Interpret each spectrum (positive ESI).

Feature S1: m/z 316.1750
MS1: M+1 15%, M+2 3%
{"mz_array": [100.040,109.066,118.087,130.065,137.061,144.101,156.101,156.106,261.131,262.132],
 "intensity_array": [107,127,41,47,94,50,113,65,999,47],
 "ion": ["C4H6NO2+","C7H9O+","C5H12NO2+","C9H8N+","C8H9O2+","C7H14NO2+","C8H14NO2+","","C12H21O6+ loss of C3H5N",""]}
-> A weak lead: CAR 8:2;O2, C15H25NO6, [M+H]+. This scan alone may not settle the call. It comes off at 2.0 min. Collision energy 15.

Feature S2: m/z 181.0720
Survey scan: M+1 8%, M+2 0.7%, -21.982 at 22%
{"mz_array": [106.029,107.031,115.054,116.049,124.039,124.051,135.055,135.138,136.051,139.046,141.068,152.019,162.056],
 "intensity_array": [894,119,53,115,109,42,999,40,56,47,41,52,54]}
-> Best ion formula, uncertain: C7H9N4O2+. This scan alone may not settle the call. It comes off at 2.0 min. Collision energy 15.

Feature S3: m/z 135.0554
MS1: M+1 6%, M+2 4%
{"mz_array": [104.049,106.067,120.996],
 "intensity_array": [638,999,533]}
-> Best ion formula, uncertain: C7H7N2O+. This scan alone may not settle the call. It comes off at 2.1 min. Collision energy 15.

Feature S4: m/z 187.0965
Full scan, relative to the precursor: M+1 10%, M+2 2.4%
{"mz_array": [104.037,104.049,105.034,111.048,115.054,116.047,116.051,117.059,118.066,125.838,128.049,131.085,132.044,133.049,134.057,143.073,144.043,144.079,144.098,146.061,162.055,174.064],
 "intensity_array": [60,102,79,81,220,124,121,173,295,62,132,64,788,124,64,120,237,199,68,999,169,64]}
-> Best ion formula, uncertain: C9H15O4+. May be an in-source fragment. Much of the strong signal is not assigned to this ion. It comes off at 2.2 min. Collision energy 15.

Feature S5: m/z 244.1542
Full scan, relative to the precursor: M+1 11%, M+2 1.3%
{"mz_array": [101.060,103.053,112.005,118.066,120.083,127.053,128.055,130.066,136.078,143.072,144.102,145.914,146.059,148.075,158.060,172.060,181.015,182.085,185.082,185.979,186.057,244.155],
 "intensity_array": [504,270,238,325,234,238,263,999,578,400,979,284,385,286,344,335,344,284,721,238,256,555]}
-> Best ion formula, uncertain: C12H22NO4+. This scan alone may not settle the call. It comes off at 2.1 min. Collision energy 15.

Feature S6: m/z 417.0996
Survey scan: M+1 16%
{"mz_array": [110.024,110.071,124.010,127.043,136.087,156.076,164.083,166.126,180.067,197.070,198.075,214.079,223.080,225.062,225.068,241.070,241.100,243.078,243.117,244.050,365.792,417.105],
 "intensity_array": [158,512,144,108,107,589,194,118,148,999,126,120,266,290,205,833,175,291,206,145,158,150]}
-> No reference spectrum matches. Formula candidates: C20H16F3N4OS+ (93% of fragment height). Under C20H16F3N4OS+: main product ions: 197.070 C12H9N2O+, 164.083 C8H10N3O+. It comes off at 1.9 min. Collision energy 15.

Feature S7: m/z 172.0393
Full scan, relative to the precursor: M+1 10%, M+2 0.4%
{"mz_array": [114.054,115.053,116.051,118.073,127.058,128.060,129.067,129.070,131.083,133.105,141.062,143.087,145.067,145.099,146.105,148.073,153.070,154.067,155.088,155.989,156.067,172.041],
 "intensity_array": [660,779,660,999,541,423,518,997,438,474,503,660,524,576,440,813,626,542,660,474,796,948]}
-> Ion formula C10H6NO2+; adduct and structure open. This ion alone may not settle the call. Much of the strong signal is not assigned to this ion. It comes off at 2.0 min. Collision energy 15.

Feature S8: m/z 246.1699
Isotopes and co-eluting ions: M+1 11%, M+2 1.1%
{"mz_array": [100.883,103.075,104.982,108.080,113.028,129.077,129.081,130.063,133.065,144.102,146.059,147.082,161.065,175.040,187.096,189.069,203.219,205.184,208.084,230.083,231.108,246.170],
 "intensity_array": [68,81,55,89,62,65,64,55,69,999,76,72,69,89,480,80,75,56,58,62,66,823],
 "ion": ["","C5H11O2+","","C7H10N+","","","","","C9H9O+","C7H14NO2+","","","","","C9H15O4+ loss of C3H9N","","","","","","","C12H24NO4+ (precursor)"]}
-> Best ion formula, uncertain: C12H24NO4+. It comes off at 2.2 min. Collision energy 15.

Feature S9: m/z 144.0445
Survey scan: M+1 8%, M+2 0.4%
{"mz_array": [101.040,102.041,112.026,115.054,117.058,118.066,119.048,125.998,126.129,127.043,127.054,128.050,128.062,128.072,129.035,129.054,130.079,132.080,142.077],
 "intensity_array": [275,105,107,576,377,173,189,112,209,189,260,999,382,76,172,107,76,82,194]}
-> Ion formula C9H6NO+; adduct and structure open. May be an in-source fragment. It comes off at 2.0 min. Collision energy 15.

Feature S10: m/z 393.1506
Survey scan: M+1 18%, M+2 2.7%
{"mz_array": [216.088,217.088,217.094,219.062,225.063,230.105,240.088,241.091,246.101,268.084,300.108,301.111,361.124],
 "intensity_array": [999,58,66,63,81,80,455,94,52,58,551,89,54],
 "ion": ["","","","","C8H9N4O4+","C11H12N5O+","","","","","C14H14N5O3+ loss of C2H7NO3","","C15H17N6O5+ loss of CH4O"]}
-> Tentatively COC(=O)NC(C(=O)OC)C(O)Cc1c(C)nc2n(C)c3nc[nH]c3c(=O)n12 (C16H20N6O6, [M+H]+). Likely class: Carboxylic acids and derivatives. It comes off at 2.2 min. Collision energy 15.
Ranked candidates for C16H20N6O6 [M+H]+: COC(=O)NC(C(=O)OC)C(O)Cc1c(C)nc2n(C)c3nc[nH]c3c(=O)n12 0.64; COC(=O)NC(CC(O)c1c(C)nc2n(C)c3nc[nH]c3c(=O)n12)C(=O)OC (in silico) 0.03; something else 0.33

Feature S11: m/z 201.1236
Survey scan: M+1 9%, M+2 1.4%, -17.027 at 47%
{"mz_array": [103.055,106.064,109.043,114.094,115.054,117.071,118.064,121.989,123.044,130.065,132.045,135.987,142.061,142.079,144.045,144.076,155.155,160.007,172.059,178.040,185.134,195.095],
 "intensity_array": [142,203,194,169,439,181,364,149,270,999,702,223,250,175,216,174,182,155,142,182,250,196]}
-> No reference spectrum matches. No confident formula. It comes off at 1.9 min. Collision energy 15.

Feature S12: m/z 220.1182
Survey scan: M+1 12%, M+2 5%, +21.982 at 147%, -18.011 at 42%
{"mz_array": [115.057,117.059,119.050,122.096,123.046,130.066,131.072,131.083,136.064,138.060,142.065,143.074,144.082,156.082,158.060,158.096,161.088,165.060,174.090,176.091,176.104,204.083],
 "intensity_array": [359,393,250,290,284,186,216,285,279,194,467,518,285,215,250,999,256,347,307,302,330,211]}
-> Ion formula C9H18NO5+; adduct and structure open. This scan alone may not settle the call. Much of the strong signal is not assigned to this ion. It comes off at 1.9 min. Collision energy 15.

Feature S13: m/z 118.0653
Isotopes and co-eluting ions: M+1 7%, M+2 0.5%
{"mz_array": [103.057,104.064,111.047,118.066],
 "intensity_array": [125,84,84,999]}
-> Best ion formula, uncertain: C8H8N+. May be an in-source fragment. It comes off at 2.0 min. Collision energy 15.

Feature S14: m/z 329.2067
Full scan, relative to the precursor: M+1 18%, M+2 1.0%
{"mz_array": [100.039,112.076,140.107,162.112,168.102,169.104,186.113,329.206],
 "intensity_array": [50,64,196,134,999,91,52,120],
 "ion": ["C4H6NO2+","C6H10NO+","C8H14NO+","C7H16NO3+","C9H14NO2+","","C9H16NO3+","C16H29N2O5+ (precursor)"]}
-> Likely formula C16H28N2O5 ([M+H]+, ion C16H29N2O5+). It comes off at 2.2 min. Collision energy 15.
Ranked candidates for C16H28N2O5 [M+H]+: C[N+](C)(C)CC(CC(=O)[O-])OC(=O)CCC(=O)N1CCCCC1 (in silico) 0.18; something else 0.82

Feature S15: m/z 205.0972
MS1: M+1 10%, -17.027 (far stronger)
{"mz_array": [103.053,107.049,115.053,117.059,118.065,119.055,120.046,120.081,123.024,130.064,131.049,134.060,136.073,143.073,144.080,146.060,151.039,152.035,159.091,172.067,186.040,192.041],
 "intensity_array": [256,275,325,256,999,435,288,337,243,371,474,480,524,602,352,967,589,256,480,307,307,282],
 "ion": ["C8H7+","C7H7O+ loss of C4H6N2O","C9H7+ loss of C2H6N2O2","","C8H8N+ loss of C3H5NO2","","C7H6NO+ loss of C4H7NO","C8H10N+ loss of C3H3NO2","","C9H8N+ loss of C2H5NO2","C9H7O+ loss of C2H6N2O","C8H8NO+ loss of C3H5NO","","","C10H10N+ loss of CH3NO2","C9H8NO+ loss of C2H5NO","","","C10H11N2+ loss of CH2O2","","",""]}
-> Best ion formula, uncertain: C11H13N2O2+. It comes off at 2.0 min. Collision energy 15.
Ranked candidates for C11H12N2O2 [M+H]+: Tryptophan, NC(Cc1c[nH]c2ccccc12)C(=O)O 0.32; 3-hydroxymethylantipyrine, Cn1c(CO)cc(=O)n1-c1ccccc1 0.04; something else 0.64

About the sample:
Acquired on: Waters SYNAPT G2-S
